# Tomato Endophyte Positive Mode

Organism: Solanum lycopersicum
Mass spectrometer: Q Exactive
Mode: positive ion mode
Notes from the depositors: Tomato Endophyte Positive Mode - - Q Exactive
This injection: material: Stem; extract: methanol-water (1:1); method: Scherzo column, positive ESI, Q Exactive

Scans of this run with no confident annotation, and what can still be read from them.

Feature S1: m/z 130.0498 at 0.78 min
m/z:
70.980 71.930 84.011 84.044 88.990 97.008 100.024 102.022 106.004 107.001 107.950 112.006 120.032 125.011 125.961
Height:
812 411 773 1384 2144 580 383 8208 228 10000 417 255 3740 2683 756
Ion C5H8NO3+, likely [M+H]+ of C5H7NO3; structure open. Some main peaks are unassigned, so the spectrum may be mixed.

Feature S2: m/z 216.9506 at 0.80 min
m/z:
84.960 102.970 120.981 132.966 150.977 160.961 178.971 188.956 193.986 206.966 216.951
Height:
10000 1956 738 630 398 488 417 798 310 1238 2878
Reads as inorganic or metal-containing ion. Estimated probability 0.80.

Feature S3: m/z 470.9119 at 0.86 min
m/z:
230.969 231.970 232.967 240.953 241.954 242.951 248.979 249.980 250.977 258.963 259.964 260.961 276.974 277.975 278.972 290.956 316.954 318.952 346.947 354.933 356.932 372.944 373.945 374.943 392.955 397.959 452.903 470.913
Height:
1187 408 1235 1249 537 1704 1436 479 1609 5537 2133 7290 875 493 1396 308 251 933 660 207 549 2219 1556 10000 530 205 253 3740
Reads as inorganic or metal-containing ion. Estimated probability 0.80.

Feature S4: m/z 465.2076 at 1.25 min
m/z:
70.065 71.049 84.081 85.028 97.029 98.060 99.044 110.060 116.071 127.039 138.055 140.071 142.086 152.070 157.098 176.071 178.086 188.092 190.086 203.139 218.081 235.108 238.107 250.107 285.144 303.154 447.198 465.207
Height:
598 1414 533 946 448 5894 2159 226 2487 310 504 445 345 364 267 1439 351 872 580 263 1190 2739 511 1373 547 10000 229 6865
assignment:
[C4H8N+] [C4H7O+] [C5H10N+] [C4H5O2+] [C5H5O2+] [C5H8NO+] [C5H7O2+] - [C5H10NO2+] - [C7H8NO2+] [C7H10NO2+] - - - [C10H10NO2+] - [C8H14NO4+] [C11H12NO2+] - [C12H12NO3+] [C12H15N2O3+] [C12H16NO4+] [C13H16NO4+] [C13H21N2O5+] [C13H23N2O6+] - [C19H33N2O11+ (precursor)]
[M+H]+ of C19H32N2O11; a weak lead is COC1=C(NC(CCC(N)=O)COC2OC(CO)C(O)C(O)C2O)CC(O)(CO)CC1=O or something close to it. Estimated probability 0.51.
Structure candidates for C19H32N2O11 [M+H]+, most likely first: COC1=C(NC(CCC(N)=O)COC2OC(CO)C(O)C(O)C2O)CC(O)(CO)CC1=O 14%; COC1=C(NC(CCC(N)=O)COC2C(CO)OC(O)C(O)C2O)CC(O)(CO)CC1=O 13%; other 73%

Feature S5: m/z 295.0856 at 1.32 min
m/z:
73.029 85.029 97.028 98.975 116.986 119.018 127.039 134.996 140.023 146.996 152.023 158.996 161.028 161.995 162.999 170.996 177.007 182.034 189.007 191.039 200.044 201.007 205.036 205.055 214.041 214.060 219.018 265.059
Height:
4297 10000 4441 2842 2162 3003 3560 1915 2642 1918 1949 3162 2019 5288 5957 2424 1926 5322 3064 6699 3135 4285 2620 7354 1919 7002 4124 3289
Likely calcium adduct ion: CaC10H22NO4Cl+. Estimated probability 0.59.

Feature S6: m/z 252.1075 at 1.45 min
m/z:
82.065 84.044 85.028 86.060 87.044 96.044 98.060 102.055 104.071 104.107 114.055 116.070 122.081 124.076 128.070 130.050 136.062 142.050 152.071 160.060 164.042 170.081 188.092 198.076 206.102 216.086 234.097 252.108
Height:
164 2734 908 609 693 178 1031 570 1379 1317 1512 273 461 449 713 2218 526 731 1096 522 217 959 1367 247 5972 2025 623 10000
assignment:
- [C4H6NO+] [C4H5O2+] [C4H8NO+] [C4H7O2+] - [C5H8NO+] [C4H8NO2+] [C4H10NO2+] [C5H14NO+] [C5H8NO2+] [C5H10NO2+] [C4H12NO3+] [C7H10NO+] [C6H10NO2+] [C5H8NO3+] - [C6H8NO3+] [C8H10NO2+] [C6H10NO4+ loss of C3H8O3] - [C8H12NO3+ loss of CH6O4] [C8H14NO4+ loss of CH2O2 + H2O] [C9H12NO4+ loss of 3 H2O] [C8H16NO5+ loss of CH2O2] [C9H14NO5+ loss of 2 H2O] [C9H16NO6+ loss of H2O] [C9H18NO7+ (precursor)]
[M+H]+ of C9H17NO7; best candidate, uncertain: O=C(O)CCC(NCC(O)C(O)CO)C(=O)O. Estimated probability 0.60.
Structure candidates for C9H17NO7 [M+H]+, most likely first: O=C(O)CCC(NCC(O)C(O)CO)C(=O)O 60%; other 40%

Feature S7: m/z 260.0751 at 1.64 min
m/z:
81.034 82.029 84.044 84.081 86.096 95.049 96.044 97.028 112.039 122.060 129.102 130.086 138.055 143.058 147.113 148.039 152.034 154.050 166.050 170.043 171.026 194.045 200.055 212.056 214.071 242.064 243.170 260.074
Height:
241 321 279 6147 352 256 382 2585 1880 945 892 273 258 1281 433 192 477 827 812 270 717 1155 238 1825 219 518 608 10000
Small ions: 154.050 C7H8NO3+, 122.060 C7H8NO+, 112.039 C5H6NO2+, 97.028 C5H5O2+, 96.044 C5H6NO+, 86.096 C5H12N+, 84.081 C5H10N+, 82.029 C4H4NO+. Tentative formulas, best first: C8H15NNaO7+ 0.19.

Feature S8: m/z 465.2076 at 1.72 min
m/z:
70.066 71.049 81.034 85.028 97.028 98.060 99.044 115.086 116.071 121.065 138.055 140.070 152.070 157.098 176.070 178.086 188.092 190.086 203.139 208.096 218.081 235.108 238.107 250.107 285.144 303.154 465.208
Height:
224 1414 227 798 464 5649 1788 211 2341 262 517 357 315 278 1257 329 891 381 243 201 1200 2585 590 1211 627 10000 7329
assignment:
- [C4H7O+] - [C4H5O2+] [C5H5O2+] [C5H8NO+] [C5H7O2+] - [C5H10NO2+] - [C7H8NO2+] - - - [C10H10NO2+] - [C8H14NO4+] - - - [C12H12NO3+] [C12H15N2O3+] [C12H16NO4+] [C13H16NO4+] [C13H21N2O5+] [C13H23N2O6+] [C19H33N2O11+ (precursor)]
[M+H]+ of C19H32N2O11; a weak lead is COC1=C(NC(CCC(N)=O)COC2OC(CO)C(O)C(O)C2O)CC(O)(CO)CC1=O or something close to it. Estimated probability 0.52.
Structure candidates for C19H32N2O11 [M+H]+, most likely first: COC1=C(NC(CCC(N)=O)COC2OC(CO)C(O)C(O)C2O)CC(O)(CO)CC1=O 18%; COC1=C(NC(CCC(N)=O)COC2C(CO)OC(O)C(O)C2O)CC(O)(CO)CC1=O 13%; other 69%

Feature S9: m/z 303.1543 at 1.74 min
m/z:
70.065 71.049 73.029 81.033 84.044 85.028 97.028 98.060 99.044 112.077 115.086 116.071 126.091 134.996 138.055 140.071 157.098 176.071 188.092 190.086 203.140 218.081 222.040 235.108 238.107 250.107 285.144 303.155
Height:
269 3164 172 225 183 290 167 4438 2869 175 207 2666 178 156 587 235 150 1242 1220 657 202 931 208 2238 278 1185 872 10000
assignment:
[C4H8N+] [C4H7O+] - [C5H5O+] [C4H6NO+] [C4H5O2+] - [C5H8NO+] [C5H7O2+] - [C5H11N2O+] [C5H10NO2+] [C7H12NO+] - [C7H8NO2+] [C7H10NO2+] - [C10H10NO2+] [C8H14NO4+] [C11H12NO2+] [C9H19N2O3+] [C12H12NO3+ loss of CH11NO3] - [C12H15N2O3+ loss of CH8O3] [C12H16NO4+ loss of CH7NO2] [C13H16NO4+ loss of 2 H2O + NH3] [C13H21N2O5+ loss of H2O] [C13H23N2O6+ (precursor)]
[M+H]+ of C13H22N2O6; best candidate, uncertain: Mycosporine glutaminol, COC1=C(NC(CO)CCC(N)=O)CC(O)(CO)CC1=O. Estimated probability 0.62.
Structure candidates for C13H22N2O6 [M+H]+, most likely first: Mycosporine glutaminol, COC1=C(NC(CO)CCC(N)=O)CC(O)(CO)CC1=O 62%; Mycosporine-ornithine, COC1=C(NCCCC(N)C(=O)O)CC(O)(CO)CC1=O 7%; other 31%

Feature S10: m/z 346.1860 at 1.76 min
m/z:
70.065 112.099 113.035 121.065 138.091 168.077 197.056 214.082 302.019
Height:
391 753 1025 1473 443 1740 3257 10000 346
Small ions: 168.077 C7H10N3O2+, 121.065 C8H9O+, 113.035 C4H5N2O2+.

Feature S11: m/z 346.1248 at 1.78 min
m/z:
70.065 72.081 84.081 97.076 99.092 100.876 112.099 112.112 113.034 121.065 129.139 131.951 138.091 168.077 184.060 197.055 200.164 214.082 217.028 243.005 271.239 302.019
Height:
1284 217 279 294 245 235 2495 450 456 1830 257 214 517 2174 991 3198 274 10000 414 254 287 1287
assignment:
[C4H8N+] - - - - - - [C7H14N+] [C4H5N2O2+] [C8H9O+] - - [C8H12NO+] [C7H10N3O2+] [C8H10NO4+] [C8H9N2O4+] - [C8H12N3O4+] - - - -
[M+H]+ of C13H19N3O8; best candidate, uncertain: 3-(3-amino-3-carboxypropyl)uridine, NC(CCn1c(=O)ccn(C2OC(CO)C(O)C2O)c1=O)C(=O)O. Estimated probability 0.59.
Structure candidates for C13H19N3O8 [M+H]+, most likely first: 3-(3-amino-3-carboxypropyl)uridine, NC(CCn1c(=O)ccn(C2OC(CO)C(O)C2O)c1=O)C(=O)O 59%; other 41%

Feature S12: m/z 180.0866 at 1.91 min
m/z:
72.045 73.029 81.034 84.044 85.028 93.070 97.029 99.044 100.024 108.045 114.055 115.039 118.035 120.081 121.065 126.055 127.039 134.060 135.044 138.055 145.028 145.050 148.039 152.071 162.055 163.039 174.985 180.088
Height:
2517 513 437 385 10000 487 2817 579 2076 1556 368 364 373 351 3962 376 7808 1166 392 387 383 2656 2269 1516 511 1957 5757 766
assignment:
[C3H6NO+] [C3H5O2+] [C5H5O+ loss of CH9NO4] - [C4H5O2+ loss of C2H9NO3] - [C5H5O2+ loss of CH9NO3] [C5H7O2+ loss of CH7NO3] - [C6H6NO+ loss of H8O4] - - - - - - [C6H7O3+ loss of 2 H2O + NH3] - - - - [C6H9O4+ loss of H2O + NH3] - - - - - [C6H14NO5+ (precursor)]
Ion C6H14NO5+, likely [M+H]+ of C6H13NO5; structure open. Estimated probability 0.77.

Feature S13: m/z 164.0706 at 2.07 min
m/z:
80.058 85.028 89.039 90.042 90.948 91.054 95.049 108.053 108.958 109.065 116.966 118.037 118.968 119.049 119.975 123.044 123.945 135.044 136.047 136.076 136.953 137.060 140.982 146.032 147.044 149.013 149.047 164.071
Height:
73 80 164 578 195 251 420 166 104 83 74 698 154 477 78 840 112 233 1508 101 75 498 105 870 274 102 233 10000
Best ion formula, uncertain: C9H10NO2+.

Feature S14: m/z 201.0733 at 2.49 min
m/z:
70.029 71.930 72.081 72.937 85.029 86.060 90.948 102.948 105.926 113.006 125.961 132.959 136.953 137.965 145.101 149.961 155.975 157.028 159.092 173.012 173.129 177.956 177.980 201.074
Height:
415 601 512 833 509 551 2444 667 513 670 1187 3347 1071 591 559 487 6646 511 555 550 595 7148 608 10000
Reads as inorganic or metal-containing ion. A better scan would help confirm this. Estimated probability 0.78.

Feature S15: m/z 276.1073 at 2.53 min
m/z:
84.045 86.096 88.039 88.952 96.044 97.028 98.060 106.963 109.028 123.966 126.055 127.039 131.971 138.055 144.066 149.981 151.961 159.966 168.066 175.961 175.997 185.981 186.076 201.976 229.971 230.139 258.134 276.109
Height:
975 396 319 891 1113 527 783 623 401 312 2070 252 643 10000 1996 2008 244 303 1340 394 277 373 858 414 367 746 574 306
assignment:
[C4H6NO+] - - - [C5H6NO+] [C5H5O2+] [C5H8NO+] - [C6H5O2+] - [C6H8NO2+] - - [C7H8NO2+] [C6H10NO3+] - - - [C8H10NO3+] - - - [C8H12NO4+ loss of C3H6O3] - - - - [C11H18NO7+ (precursor)]
[M+H-H2O]+ of C11H19NO8; best candidate, uncertain: N-Acetylmuramic Acid, CC(=O)NC1C(O)OC(CO)C(O)C1OC(C)C(=O)O. Class: Organooxygen compounds. Estimated probability 0.64.
Structure candidates, most likely first: N-Acetylmuramic Acid, CC(=O)NC1C(O)OC(CO)C(O)C1OC(C)C(=O)O as [M+H-H2O]+ 64%; CC(O)=NC1C2OCC(O2)C(O)C1OC(C)C(=O)O as [M+H]+ 13%; other 23%

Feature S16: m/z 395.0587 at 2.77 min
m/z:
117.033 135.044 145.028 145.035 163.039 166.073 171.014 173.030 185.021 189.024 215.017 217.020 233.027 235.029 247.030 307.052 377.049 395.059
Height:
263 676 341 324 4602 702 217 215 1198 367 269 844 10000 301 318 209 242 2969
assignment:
- [C8H7O2+] - - [C9H7O3+] - - - [C9H6NaO3+] - - [C4H9O10+] [C6H10NaO8+] - - - - [C15H16NaO11+ (precursor)]
[M+Na]+ of C15H16O11; best candidate, uncertain: 2-O-caffeoylglucaric acid, O=C(C=Cc1ccc(O)c(O)c1)OC(C(=O)O)C(O)C(O)C(O)C(=O)O. Estimated probability 0.59.
Structure candidates for C15H16O11 [M+Na]+, most likely first: 2-O-caffeoylglucaric acid, O=C(C=Cc1ccc(O)c(O)c1)OC(C(=O)O)C(O)C(O)C(O)C(=O)O 59%; O=C(C=Cc1ccc(O)c(O)c1)OC(=O)C(O)C(O)C(O)C(O)C(=O)O 4%; other 37%

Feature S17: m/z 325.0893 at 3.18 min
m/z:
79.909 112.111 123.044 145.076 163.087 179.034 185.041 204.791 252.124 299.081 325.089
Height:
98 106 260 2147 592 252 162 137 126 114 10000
Small ions: 145.076 C9H9N2+, 123.044 C7H7O2+. Tentative formulas, best first: C11H13N6O6+ 0.16.

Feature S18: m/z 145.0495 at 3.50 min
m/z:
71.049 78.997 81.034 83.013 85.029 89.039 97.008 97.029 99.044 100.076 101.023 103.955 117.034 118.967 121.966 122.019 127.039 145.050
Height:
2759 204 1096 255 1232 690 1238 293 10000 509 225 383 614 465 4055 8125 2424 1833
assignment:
[C4H7O+ loss of C2H2O3] - [C5H5O+ loss of CH2O2 + H2O] - [C4H5O2+ loss of C2H4O2] - - - [C5H7O2+ loss of CH2O2] - - - - - - - [C6H7O3+ loss of H2O] [C6H9O4+ (precursor)]
The ion is C6H9O4+. A better scan would help confirm this. Estimated probability 0.96.

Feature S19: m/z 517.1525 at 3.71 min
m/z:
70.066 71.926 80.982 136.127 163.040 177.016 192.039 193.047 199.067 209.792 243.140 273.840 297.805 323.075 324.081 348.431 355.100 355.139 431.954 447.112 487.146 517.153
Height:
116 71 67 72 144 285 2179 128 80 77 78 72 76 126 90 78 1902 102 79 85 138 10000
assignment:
- - - - [C9H7O3+] [C7H6NaO4+] [C8H9NaO4+•] [C8H10NaO4+] - - - - - - - - [C14H20NaO9+] [C17H23O8+] - - - [C20H30NaO14+ (precursor)]
[M+Na]+ of C20H30O14; a weak lead is COc1cc(OC2OC(CO)C(O)C(O)C2O)cc(OC)c1OC1OC(CO)C(O)C(O)C1O or something close to it. Estimated probability 0.66.
Structure candidates for C20H30O14 [M+Na]+, most likely first: COc1cc(OC2OC(CO)C(O)C(O)C2O)cc(OC)c1OC1OC(CO)C(O)C(O)C1O 66%; other 34%
